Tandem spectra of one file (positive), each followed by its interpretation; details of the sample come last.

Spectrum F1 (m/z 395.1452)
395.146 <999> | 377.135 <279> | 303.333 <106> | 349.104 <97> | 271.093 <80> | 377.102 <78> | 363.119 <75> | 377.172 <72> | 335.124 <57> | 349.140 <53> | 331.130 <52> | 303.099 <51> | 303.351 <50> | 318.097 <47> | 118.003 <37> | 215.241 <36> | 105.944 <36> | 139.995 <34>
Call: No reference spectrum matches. No confident formula. Losses from the precursor: H2O to 377.135, CH2O2 to 349.140, C2H6O to 349.104, C2H4O2 to 335.124. RT = 2.5 min

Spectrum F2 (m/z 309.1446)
309.144 <999> <C15H21N2O5+ (precursor)> | 291.134 <135> <C15H19N2O4+ loss of H2O> | 291.098 <87> | 263.103 <36> <C13H15N2O4+ loss of C2H6O> | 249.124 <33> <C13H17N2O3+ loss of C2H4O2> | 263.139 <27> | 277.118 <22> | 247.107 <22> <C13H15N2O3+ loss of C2H6O2> | 292.117 <21> | 273.122 <21> | 303.340 <18> | 235.108 <18> <C12H15N2O3+ loss of C3H6O2> | 264.122 <17> | 281.116 <17> | 221.154 <17> <C14H21O2+ loss of CN2O3> | 231.112 <16> | 265.118 <15> <C13H17N2O4+ loss of C2H4O> | 273.087 <15>
Call: Ion formula C15H21N2O5+; adduct and structure open. This scan alone may not settle the call. RT = 2.8 min

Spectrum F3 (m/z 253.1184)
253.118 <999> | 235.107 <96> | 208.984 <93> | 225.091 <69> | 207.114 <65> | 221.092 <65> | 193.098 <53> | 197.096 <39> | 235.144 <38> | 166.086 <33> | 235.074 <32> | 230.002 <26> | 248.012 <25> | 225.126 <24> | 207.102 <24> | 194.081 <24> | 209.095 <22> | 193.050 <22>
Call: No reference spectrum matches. No confident formula. Losses from the precursor: CH4O to 221.092, CH2O2 to 207.114, C2H4O2 to 193.098. RT = 3.0 min

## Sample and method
Listed for the study as a whole: Synechococcus, environmental samples
Instrument: Orbitrap QExactive HF
Preparation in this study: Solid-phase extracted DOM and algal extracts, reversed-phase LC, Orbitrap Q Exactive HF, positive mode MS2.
This injection: material: marine DOM
Title: DOM Interlab-LCMS 2021 - lab15
Accession: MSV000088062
